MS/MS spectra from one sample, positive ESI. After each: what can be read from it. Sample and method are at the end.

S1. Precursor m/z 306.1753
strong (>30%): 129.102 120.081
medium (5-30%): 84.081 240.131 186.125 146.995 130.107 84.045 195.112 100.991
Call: Fragments with one fitting formula: 84.081 C5H10N+. Formula: undetermined. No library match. RT 1.0 min.

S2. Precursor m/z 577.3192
strong (>30%): 201.123 [C9H17N2O3+] 171.076 [C7H11N2O3+] 371.193 173.129 [C8H17N2O2+] 189.124 [C8H17N2O3+] 270.145 [C12H20N3O4+] 242.114 [C10H16N3O4+] 173.092 [C7H13N2O3+] 183.113 [C9H15N2O2+] 272.125 [C11H18N3O5+]
Call: [M+H]+ of C24H44N6O10; probably CC(NC(=O)C(NC(=O)C(CO)NC(=O)C(NC(=O)C(N)C(C)C)C(C)O)C(C)O)C(=O)NC(C(=O)O)C(C)C or a near isomer. Likely class: Carboxylic acids and derivatives. RT 1.1 min.
Chance of each structure for C24H44N6O10 [M+H]+: CC(NC(=O)C(NC(=O)C(CO)NC(=O)C(NC(=O)C(N)C(C)C)C(C)O)C(C)O)C(=O)NC(C(=O)O)C(C)C (0.71) | other (0.29)

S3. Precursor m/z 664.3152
strong (>30%): 622.030 231.097 [C9H15N2O5+]
medium (5-30%): 203.102 [C8H15N2O4+] 216.097 [C8H14N3O4+] 145.086 [C7H13O3+] 664.311 [C26H46N7O13+ (precursor)] 300.118 [C12H18N3O6+] 434.227 163.095 199.073 [C9H7N6+]
Call: C26H46N7O13+; most likely C26H45N7O13 as [M+H]+. No structure assigned. RT 1.1 min.
Chance of each structure for C26H45N7O13 [M+H]+: CC(C)CC(NC(=O)C(CO)NC(=O)C(CCC(N)=O)NC(=O)C(CO)NC(=O)C(CCC(=O)O)NC(=O)C(N)C(C)O)C(=O)O (in silico) (0.13) | other (0.87)

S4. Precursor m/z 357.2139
strong (>30%): 129.102 [C6H13N2O+] 245.113 [C10H17N2O5+ (loss of C6H12N2)] 209.092 [C10H13N2O3+ (loss of C6H16N2O2)] 86.097 [C5H12N+] 184.108 [C8H14N3O2+ (loss of C8H15NO3)]
medium (5-30%): 226.119 [C10H16N3O3+ (loss of C6H13NO2)] 84.081 [C5H10N+] 208.107 [C10H14N3O2+ (loss of C6H15NO3)] 183.114 [C9H15N2O2+ (loss of C7H14N2O3)] 243.143
Call: Tentative composition C16H29N4O5+. RT 1.2 min.

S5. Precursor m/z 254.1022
strong (>30%): 136.075 [C8H10NO+ (loss of C4H6O4)]
medium (5-30%): 91.055 [C7H7+ (loss of C5H9NO5)] 119.050 [C8H7O+ (loss of C4H9NO4)] 123.044 [C7H7O2+ (loss of C5H9NO3)] 147.043 [C9H7O2+ (loss of C3H9NO3)] 137.078 165.055 [C9H9O3+ (loss of C3H7NO2)] 118.066 [C8H8N+ (loss of C4H8O5)] 120.052
weak (<5%): 147.077
Call: Tentatively N-Lactoyl-tyrosine (N-Lac-Tyr), CC(O)C(=O)NC(Cc1ccc(O)cc1)C(=O)O (C12H15NO5, [M+H]+). Likely class: Carboxylic acids and derivatives. RT 1.5 min.
Chance of each structure for C12H15NO5 [M+H]+: N-Lactoyl-tyrosine (N-Lac-Tyr), CC(O)C(=O)NC(Cc1ccc(O)cc1)C(=O)O (0.67) | other (0.33)

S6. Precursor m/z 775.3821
strong (>30%): 217.118 [C9H17N2O4+] 559.273 187.145 [C9H19N2O2+] 775.384 [C32H55N8O14+ (precursor)] 345.140 215.137
medium (5-30%): 541.258 286.175 560.278 531.280
Call: C32H55N8O14+; most likely C32H54N8O14 as [M+H]+. No structure assigned. RT 1.8 min.

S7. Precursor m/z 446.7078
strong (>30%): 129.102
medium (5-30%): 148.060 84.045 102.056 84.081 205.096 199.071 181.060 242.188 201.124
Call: Fragments with one fitting formula: 129.102 C6H13N2O+, 102.056 C4H8NO2+, 84.081 C5H10N+, 84.045 C4H6NO+. Formula: undetermined. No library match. RT 2.7 min.

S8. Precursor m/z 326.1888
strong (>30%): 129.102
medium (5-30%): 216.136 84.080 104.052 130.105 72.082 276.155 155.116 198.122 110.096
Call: Fragments with one fitting formula: 110.096 C7H12N+, 84.080 C5H10N+. Formula: undetermined. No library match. RT 2.7 min.

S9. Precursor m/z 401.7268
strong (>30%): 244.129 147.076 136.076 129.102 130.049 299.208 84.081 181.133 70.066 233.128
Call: Fragments with one fitting formula: 147.076 C5H11N2O3+, 130.049 C5H8NO3+, 84.081 C5H10N+. Formula: undetermined. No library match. RT 2.8 min.

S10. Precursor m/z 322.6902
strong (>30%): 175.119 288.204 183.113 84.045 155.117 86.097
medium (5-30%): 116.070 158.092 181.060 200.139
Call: Fragments with one fitting formula: 116.070 C5H10NO2+, 86.097 C5H12N+, 84.045 C4H6NO+. Formula: undetermined. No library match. RT 2.9 min.

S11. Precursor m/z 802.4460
strong (>30%): 244.129 802.445 [C38H60N9O10+ (precursor)] 504.244
medium (5-30%): 559.324 299.209 [C14H27N4O3+] 245.133 505.249 560.332 531.332 407.194
Call: [M+H]+ of C38H59N9O10; a weak lead is CC(NC(=O)C(N)CCCCN)C(=O)NC(C(=O)N1CCCC1C(=O)NC(Cc1ccc(O)cc1)C(=O)N1CCCC1C(=O)NC(CCC(N)=O)C(=O)O)C(C)C or something close to it. Likely class: Carboxylic acids and derivatives. RT 2.9 min.
Chance of each structure for C38H59N9O10 [M+H]+: CC(NC(=O)C(N)CCCCN)C(=O)NC(C(=O)N1CCCC1C(=O)NC(Cc1ccc(O)cc1)C(=O)N1CCCC1C(=O)NC(CCC(N)=O)C(=O)O)C(C)C (0.52) | CC(N)C(=O)NC(CCCCN)C(=O)NC(C(=O)N1CCCC1C(=O)NC(Cc1ccc(O)cc1)C(=O)N1CCCC1C(=O)NC(CCC(N)=O)C(=O)O)C(C)C (in silico) (0.04) | other (0.44)

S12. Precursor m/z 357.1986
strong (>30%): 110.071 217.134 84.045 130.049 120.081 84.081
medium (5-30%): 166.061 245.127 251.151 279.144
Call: Fragments with one fitting formula: 130.049 C5H8NO3+, 120.081 C8H10N+, 84.081 C5H10N+, 84.045 C4H6NO+. Formula: undetermined. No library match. RT 2.9 min.

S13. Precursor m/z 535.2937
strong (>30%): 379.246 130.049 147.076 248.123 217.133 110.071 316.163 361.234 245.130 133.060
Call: Fragments with one fitting formula: 147.076 C5H11N2O3+, 130.049 C5H8NO3+, 110.071 C5H8N3+. Formula: undetermined. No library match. RT 2.9 min.

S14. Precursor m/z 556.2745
strong (>30%): 136.075 [C8H10NO+] 120.081 [C8H10N+] 283.144 [C17H19N2O2+] 355.198 [C16H27N4O5+]
medium (5-30%): 401.209 [C22H29N2O5+ (loss of C6H9N3O2)] 129.103 [C6H13N2O+] 284.150 321.181 [C17H25N2O4+] 401.708 137.077
Call: C28H38N5O7+; most likely C28H37N5O7 as [M+H]+. No structure assigned. RT 3.0 min.

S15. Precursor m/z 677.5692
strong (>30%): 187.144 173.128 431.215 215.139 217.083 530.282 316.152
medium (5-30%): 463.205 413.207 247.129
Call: Formula: undetermined. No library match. RT 3.0 min.

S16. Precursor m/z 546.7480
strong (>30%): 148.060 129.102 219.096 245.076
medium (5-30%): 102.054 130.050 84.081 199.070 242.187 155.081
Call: Fragments with one fitting formula: 130.050 C5H8NO3+, 84.081 C5H10N+. Formula: undetermined. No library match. RT 3.1 min.

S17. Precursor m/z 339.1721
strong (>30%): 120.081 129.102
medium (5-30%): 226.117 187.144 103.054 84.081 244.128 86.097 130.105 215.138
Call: Fragments with one fitting formula: 120.081 C8H10N+, 103.054 C8H7+, 86.097 C5H12N+, 84.081 C5H10N+. Formula: undetermined. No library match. RT 3.1 min.

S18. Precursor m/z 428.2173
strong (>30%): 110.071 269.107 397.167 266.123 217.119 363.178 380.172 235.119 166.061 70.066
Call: Fragments with one fitting formula: 70.066 C4H8N+. Formula: undetermined. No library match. RT 3.1 min.

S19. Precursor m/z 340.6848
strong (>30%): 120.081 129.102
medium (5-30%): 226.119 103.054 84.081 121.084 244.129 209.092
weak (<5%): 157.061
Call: Fragments with one fitting formula: 120.081 C8H10N+, 103.054 C8H7+, 84.081 C5H10N+. Formula: undetermined. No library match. RT 3.1 min.

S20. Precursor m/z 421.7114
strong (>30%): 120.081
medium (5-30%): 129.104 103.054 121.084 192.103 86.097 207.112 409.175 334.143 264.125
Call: Fragments with one fitting formula: 120.081 C8H10N+, 103.054 C8H7+, 86.097 C5H12N+. Formula: undetermined. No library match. RT 3.1 min.

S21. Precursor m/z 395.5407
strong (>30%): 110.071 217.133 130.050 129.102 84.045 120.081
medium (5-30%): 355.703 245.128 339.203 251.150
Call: Fragments with one fitting formula: 130.050 C5H8NO3+, 120.081 C8H10N+, 84.045 C4H6NO+. Formula: undetermined. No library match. RT 3.1 min.

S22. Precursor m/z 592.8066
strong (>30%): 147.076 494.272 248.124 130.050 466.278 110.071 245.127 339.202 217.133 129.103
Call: Fragments with one fitting formula: 147.076 C5H11N2O3+, 130.050 C5H8NO3+, 129.103 C6H13N2O+, 110.071 C5H8N3+. Formula: undetermined. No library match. RT 3.2 min.

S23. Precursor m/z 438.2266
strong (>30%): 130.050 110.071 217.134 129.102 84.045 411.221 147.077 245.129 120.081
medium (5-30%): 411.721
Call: Fragments with one fitting formula: 130.050 C5H8NO3+, 120.081 C8H10N+, 110.071 C5H8N3+, 84.045 C4H6NO+. Formula: undetermined. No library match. RT 3.2 min.

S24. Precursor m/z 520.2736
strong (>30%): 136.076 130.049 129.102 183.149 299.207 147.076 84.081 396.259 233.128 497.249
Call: Fragments with one fitting formula: 147.076 C5H11N2O3+, 130.049 C5H8NO3+, 84.081 C5H10N+. Formula: undetermined. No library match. RT 3.2 min.

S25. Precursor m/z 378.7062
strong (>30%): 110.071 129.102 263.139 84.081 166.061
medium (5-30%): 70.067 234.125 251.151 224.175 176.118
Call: Fragments with one fitting formula: 129.102 C6H13N2O+, 110.071 C5H8N3+, 84.081 C5H10N+. Formula: undetermined. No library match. RT 3.2 min.

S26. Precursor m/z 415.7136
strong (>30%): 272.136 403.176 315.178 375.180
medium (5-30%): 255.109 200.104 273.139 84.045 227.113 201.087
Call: Fragments with one fitting formula: 84.045 C4H6NO+. Formula: undetermined. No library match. RT 3.2 min.

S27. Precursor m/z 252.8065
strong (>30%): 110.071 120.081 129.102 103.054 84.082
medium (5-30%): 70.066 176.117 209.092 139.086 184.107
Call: Formula: undetermined. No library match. RT 3.2 min.

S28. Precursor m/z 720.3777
strong (>30%): 270.145 288.155 [C12H22N3O5+] 442.229 359.193 [C15H27N4O6+] 261.144 [C11H21N2O5+] 189.087 [C7H13N2O4+] 555.314 460.241 187.144 [C9H19N2O2+]
medium (5-30%): 215.139 [C10H19N2O3+]
Call: C30H54N7O13+; most likely C30H53N7O13 as [M+H]+. No structure assigned. RT 3.2 min.

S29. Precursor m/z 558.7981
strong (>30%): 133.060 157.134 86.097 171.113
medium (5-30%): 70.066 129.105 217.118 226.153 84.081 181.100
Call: Fragments with one fitting formula: 157.134 C8H17N2O+, 86.097 C5H12N+, 84.081 C5H10N+, 70.066 C4H8N+. Formula: undetermined. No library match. RT 3.2 min.

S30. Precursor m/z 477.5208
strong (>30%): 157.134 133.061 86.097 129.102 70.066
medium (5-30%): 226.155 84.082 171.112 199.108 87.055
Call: Fragments with one fitting formula: 87.055 C3H7N2O+, 86.097 C5H12N+, 84.082 C5H10N+. Formula: undetermined. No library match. RT 3.3 min.

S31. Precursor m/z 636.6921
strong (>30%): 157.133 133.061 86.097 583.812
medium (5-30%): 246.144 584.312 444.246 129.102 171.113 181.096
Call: Fragments with one fitting formula: 129.102 C6H13N2O+, 86.097 C5H12N+. Formula: undetermined. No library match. RT 3.3 min.

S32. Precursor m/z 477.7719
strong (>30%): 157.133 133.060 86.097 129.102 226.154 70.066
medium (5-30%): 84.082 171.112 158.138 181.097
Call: Fragments with one fitting formula: 86.097 C5H12N+, 84.082 C5H10N+, 70.066 C4H8N+. Formula: undetermined. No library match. RT 3.3 min.

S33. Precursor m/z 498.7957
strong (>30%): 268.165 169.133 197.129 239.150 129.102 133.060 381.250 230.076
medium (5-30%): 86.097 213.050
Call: Fragments with one fitting formula: 86.097 C5H12N+. Formula: undetermined. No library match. RT 3.3 min.

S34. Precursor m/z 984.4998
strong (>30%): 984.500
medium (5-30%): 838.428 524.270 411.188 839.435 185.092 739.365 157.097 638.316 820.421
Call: Fragments with one fitting formula: 157.097 C7H13N2O2+. Formula: undetermined. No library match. RT 3.3 min.

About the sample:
Source given for the study: food metagenome
Instrument: maXis
Run details: extract: ethanol; material: yogurt; method: C18 reversed-phase UHPLC, maXis Impact, positive mode
Dataset: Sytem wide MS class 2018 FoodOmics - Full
Tags: GFOP, MS course project, food, beverage, tomato, tea
